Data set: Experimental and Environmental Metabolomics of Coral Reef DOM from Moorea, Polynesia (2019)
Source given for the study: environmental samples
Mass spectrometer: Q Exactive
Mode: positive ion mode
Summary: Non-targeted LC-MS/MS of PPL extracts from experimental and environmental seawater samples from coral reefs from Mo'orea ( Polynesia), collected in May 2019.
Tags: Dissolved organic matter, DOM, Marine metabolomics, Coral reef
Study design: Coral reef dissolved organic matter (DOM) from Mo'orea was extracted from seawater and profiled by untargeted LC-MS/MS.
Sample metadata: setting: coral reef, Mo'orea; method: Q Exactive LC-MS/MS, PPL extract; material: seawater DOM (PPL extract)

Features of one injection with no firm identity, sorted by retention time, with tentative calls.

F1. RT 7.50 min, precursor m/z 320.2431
strong (>30%): 123.1169 [C9H15+] 133.1013 [C10H13+] 151.1119 [C10H15O+] 93.0700 [C7H9+] 183.1381
medium (5-30%): 107.0856 [C8H11+] 125.0962 [C8H13O+] 165.1275 [C11H17O+] 91.0543 [C7H7+] 109.1012 [C8H13+] 81.0701 [C6H9+]
weak (<5%): 228.2326 105.0701 95.0854 303.1602 95.0492 285.1494 85.0650 109.0649 123.0811 242.1265 196.1695 302.1473 302.1739 135.1170 113.0597 121.1015 145.1013
What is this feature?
Likely formula C16H30O5 ([M+NH4]+, ion C16H34NO5+). Estimated probability 0.89.

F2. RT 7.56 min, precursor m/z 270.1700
strong (>30%): 235.1694 149.0597 217.1587 235.1340 107.0856 [C8H11+] 253.1445 [C14H21O4+ (loss of NH3)]
medium (5-30%): 199.1482 159.1168 [C12H15+] 175.1486 [C13H19+ (loss of CH5NO4)] 252.1675 253.1801 121.1012 [C9H13+] 99.0441 [C5H7O2+] 163.0753 207.1381 [C13H19O2+ (loss of CH5NO2)] 105.0336 [C7H5O+] 196.0963 [C10H14NO3+ (loss of C4H10O)] 119.0856 [C9H11+] 95.0857 [C7H11+] 105.0700 [C8H9+] 177.1278 [C12H17O+ (loss of C2H7NO3)] 147.1174 [C11H15+] 133.1012 [C10H13+] 109.1013 [C8H13+] 125.0966 [C8H13O+] 175.1121 [C12H15O+ (loss of C2H9NO3)] 109.0648 [C7H9O+] 81.0701 [C6H9+] 189.1266 [C13H17O+ (loss of CH7NO3)] 93.0700 [C7H9+] 225.1312 117.0701 [C9H9+] 234.1570 157.1013 [C12H13+] 111.0806 [C7H11O+] 97.0650 [C6H9O+]
Which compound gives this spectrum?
Ion formula probably C14H24NO4+. Estimated probability 0.76.

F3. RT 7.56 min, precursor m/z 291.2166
strong (>30%): 157.1224 [C9H17O2+] 115.0754 [C6H11O2+] 99.0805 [C6H11O+] 81.0700 [C6H9+] 273.1485 97.0647 [C6H9O+] 273.1854 245.1530
medium (5-30%): 231.1378 131.0854 [C10H11+] 159.1167 [C12H15+] 145.1010 [C11H13+] 227.1431 107.0854 [C8H11+] 121.1012 [C9H13+] 157.1025 161.0958 117.0910 [C6H13O2+] 93.0699 [C7H9+] 133.1014 [C10H13+] 95.0854 [C7H11+] 105.0700 [C8H9+] 255.1367 171.1170 185.1321 173.0959 109.0651 [C7H9O+] 203.1441 [C14H19O+ (loss of CH12O4)] 79.0547 [C6H7+] 273.1123 147.0803 [C10H11O+] 213.0910 213.1263 119.0857 [C9H11+] 187.1118 173.1329 [C13H17+]
What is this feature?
Likely formula C15H30O5 ([M+H]+, ion C15H31O5+). Estimated probability 0.82.

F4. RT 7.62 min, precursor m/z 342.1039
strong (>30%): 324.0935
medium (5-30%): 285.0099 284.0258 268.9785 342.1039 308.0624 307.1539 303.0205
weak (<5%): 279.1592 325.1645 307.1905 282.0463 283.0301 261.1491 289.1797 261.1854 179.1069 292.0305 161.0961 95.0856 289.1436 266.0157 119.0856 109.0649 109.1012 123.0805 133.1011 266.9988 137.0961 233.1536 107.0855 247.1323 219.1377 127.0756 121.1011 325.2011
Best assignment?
Neutral losses: H2O to 324.0935. Tentative formulas, best first: C12H24NO6S2+ 0.48. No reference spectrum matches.

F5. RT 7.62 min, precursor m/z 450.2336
strong (>30%): 155.0703 [C8H11O3+] 433.2070 [C20H33O10+ (loss of NH3)]
medium (5-30%): 173.0809 [C8H13O4+] 217.1072 [C10H17O5+] 111.0441 [C6H7O2+] 389.1808 [C18H29O9+ (loss of C2H7NO)] 83.0492 [C5H7O+]
weak (<5%): 127.0754 129.0546 261.1332 345.1548 199.0963 113.0597 83.0857 101.0597 137.0599
Best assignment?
Likely 1,4,7,14,17,20-hexaoxacyclohexacosane-8,13,21,26-tetrone, O=C1CCCCC(=O)OCCOCCOC(=O)CCCCC(=O)OCCOCCO1 (C20H32O10, [M+NH4]+). Class: Carboxylic acids and derivatives. Estimated probability 0.73.
Ranked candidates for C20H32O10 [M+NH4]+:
  1,4,7,14,17,20-hexaoxacyclohexacosane-8,13,21,26-tetrone, O=C1CCCCC(=O)OCCOCCOC(=O)CCCCC(=O)OCCOCCO1 73%
  not listed 27%

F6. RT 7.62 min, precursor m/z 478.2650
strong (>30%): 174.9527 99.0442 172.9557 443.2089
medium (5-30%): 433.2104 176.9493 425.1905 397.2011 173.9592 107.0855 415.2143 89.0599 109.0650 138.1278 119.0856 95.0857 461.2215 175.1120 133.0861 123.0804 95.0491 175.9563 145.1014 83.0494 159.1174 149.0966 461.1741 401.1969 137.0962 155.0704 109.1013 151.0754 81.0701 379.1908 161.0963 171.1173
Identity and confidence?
Likely formula C22H36O10 ([M+NH4]+, ion C22H40NO10+).

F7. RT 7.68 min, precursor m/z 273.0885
strong (>30%): 215.0469 [C9H12O4P+ (loss of C3H6O)] 175.0155 [C6H8O4P+ (loss of C6H10O)] 187.0155 [C7H8O4P+ (loss of C5H10O)]
medium (5-30%): 99.0805 [C6H11O+] 117.0699 [C9H9+] 98.9843 [H4O4P+] 205.0261 [C7H10O5P+ (loss of C5H8)] 115.0541 [C9H7+]
weak (<5%): 273.0856 [precursor] 81.0700 [C6H9+] 95.0491 [C6H7O+] 107.0491 255.1373 163.0754 135.1167 213.1278 121.1012 197.0364 135.0806 95.0856 182.0894 109.1011 227.0888 255.0627 125.0961 237.1857 107.0856 159.1170 212.0659 93.0698 191.1062 91.0542 181.0858 223.0373 85.0649 173.0965
What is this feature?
Ion formula probably C12H18O5P+. Estimated probability 0.78.

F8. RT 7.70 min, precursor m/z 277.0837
strong (>30%): 157.0497 [C7H9O4+]
medium (5-30%): 133.0496 [C5H9O4+] 129.0183 [C5H5O4+] 105.0183 [C3H5O4+]
weak (<5%): 203.0914 139.0027 115.0390 157.0148 185.0445 111.0077 87.0078
What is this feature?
Ion formula probably C13H18KO4+. Another ion of the same compound would help confirm this. Estimated probability 0.72.

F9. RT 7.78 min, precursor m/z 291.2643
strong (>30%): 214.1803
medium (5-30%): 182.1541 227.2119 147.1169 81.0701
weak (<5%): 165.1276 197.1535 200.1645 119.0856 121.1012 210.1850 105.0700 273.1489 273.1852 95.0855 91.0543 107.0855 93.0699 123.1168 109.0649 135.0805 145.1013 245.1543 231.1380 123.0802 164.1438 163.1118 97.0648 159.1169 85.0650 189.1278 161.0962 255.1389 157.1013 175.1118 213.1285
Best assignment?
Low-mass fragments fit 81.0701 C6H9+. Tentative formulas, best first: C15H35N2O3+ 0.09. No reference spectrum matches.

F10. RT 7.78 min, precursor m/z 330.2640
strong (>30%): 235.1694 [C15H23O2+ (loss of C3H13NO2)] 217.1589 [C15H21O+] 159.1169 [C12H15+] 173.1327 [C13H17+] 199.1482 [C15H19+] 119.0856 [C9H11+]
medium (5-30%): 253.1800 [C15H25O3+ (loss of C3H11NO)] 157.1017 [C12H13+] 133.1013 [C10H13+] 121.1011 [C9H13+] 147.1165 [C11H15+] 107.0856 [C8H11+] 187.1486 153.0906 [C9H13O2+] 161.0962 [C11H13O+] 95.0856 [C7H11+] 93.0700 [C7H9+] 245.9188 97.0651 [C6H9O+] 109.1014 [C8H13+] 143.0854 [C11H11+] 123.0807 [C8H11O+] 109.0650 [C7H9O+] 111.0804 [C7H11O+] 175.1118 [C12H15O+] 105.0702 [C8H9+] 95.0492 [C6H7O+] 277.1803 285.1532 127.0752 [C7H11O2+] 295.1915 81.0701 [C6H9+] 137.0962 [C9H13O+] 145.1016 [C11H13+] 99.0443 [C5H7O2+] 85.0652 [C5H9O+]
What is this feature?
Likely formula C18H32O4 ([M+NH4]+, ion C18H36NO4+). Estimated probability 0.88.

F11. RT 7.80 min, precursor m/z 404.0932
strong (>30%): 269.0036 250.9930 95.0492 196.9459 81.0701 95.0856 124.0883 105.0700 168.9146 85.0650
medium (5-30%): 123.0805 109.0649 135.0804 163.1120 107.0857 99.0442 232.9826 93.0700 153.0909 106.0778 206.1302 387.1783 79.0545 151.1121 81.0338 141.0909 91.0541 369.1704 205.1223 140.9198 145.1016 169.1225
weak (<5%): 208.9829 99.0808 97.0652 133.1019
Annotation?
Low-mass fragments fit 169.1225 C10H17O2+, 163.1120 C11H15O+, 153.0909 C9H13O2+, 151.1121 C10H15O+, 145.1016 C11H13+, 141.0909 C8H13O2+, 135.0804 C9H11O+, 123.0805 C8H11O+, 109.0649 C7H9O+, 107.0857 C8H11+, 105.0700 C8H9+, 99.0442 C5H7O2+, 95.0856 C7H11+, 95.0492 C6H7O+, 93.0700 C7H9+, 91.0541 C7H7+, 85.0650 C5H9O+, 81.0701 C6H9+, 81.0338 C5H5O+, 79.0545 C6H7+. No formula scored well. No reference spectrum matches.

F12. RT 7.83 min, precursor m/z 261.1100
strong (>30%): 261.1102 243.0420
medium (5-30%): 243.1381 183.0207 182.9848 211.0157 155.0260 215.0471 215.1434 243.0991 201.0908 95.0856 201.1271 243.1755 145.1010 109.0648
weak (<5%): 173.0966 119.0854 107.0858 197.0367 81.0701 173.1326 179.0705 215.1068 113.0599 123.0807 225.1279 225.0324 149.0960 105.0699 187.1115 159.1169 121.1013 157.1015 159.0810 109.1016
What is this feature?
Likely formula C13H18O4 ([M+Na]+, ion C13H18NaO4+).

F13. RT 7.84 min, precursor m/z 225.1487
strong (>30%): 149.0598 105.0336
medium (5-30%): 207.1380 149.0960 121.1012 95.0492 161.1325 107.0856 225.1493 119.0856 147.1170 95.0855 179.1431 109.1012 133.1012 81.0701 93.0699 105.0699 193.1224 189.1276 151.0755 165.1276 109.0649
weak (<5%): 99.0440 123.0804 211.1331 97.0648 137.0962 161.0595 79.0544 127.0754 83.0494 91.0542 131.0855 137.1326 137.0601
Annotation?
Likely formula C13H20O3 ([M+H]+, ion C13H21O3+).

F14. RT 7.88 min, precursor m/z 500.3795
strong (>30%): 117.0910 [C6H13O2+] 175.1330 [C9H19O3+]
medium (5-30%): 233.1749 [C12H25O4+] 115.0754 [C6H11O2+] 483.3533 [C24H51O9+ (loss of NH3)]
weak (<5%): 99.0805 [C6H11O+] 101.0962 251.1854 291.2170 309.2268 97.0649 157.1223 81.0700 447.3464 173.1176
What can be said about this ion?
Likely PPG (8), CC(O)COC(C)COC(C)COC(C)COC(C)COC(C)COC(C)COC(C)CO (C24H50O9, [M+NH4]+). Class: Organooxygen compounds. Estimated probability 0.77.
Ranked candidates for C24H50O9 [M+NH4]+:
  PPG (8), CC(O)COC(C)COC(C)COC(C)COC(C)COC(C)COC(C)COC(C)CO 77%
  OCCCOCCCOCCCOCCCOCCCOCCCOCCCOCCCO 5%
  CC(O)COC(C)COC(C)COC(C)COCC(C)OCC(C)OCC(C)OCC(C)O 4%
  not listed 14%

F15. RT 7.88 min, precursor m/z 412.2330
strong (>30%): 167.1068 [C10H15O2+] 85.0650 [C5H9O+] 240.1573
medium (5-30%): 149.0598 [C9H9O2+] 149.0963 [C10H13O+] 107.0856 [C8H11+] 185.1175 [C10H17O3+] 109.0649 [C7H9O+] 121.1012 [C9H13+] 145.0860 [C7H13O3+] 195.1001 123.0804 [C8H11O+] 95.0855 [C7H11+] 131.0855 [C10H11+] 125.0959 [C8H13O+] 377.1982 81.0702 [C6H9+] 377.1548 139.1118 [C9H15O+] 211.0950 163.1117 [C11H15O+] 331.1900 [C20H27O4+ (loss of CH7NO3)] 145.1010 [C11H13+] 133.1014 [C10H13+] 359.1875
weak (<5%): 95.0494 [C6H7O+] 135.0801 [C9H11O+] 93.0701 [C7H9+] 99.0442 [C5H7O2+] 105.0700 [C8H9+] 159.1171 [C12H15+] 349.2007 [C20H29O5+ (loss of CH5NO2)] 395.1685 137.0961 231.1375 171.1168
Annotation?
Likely formula C21H30O7 ([M+NH4]+, ion C21H34NO7+). Estimated probability 0.85.
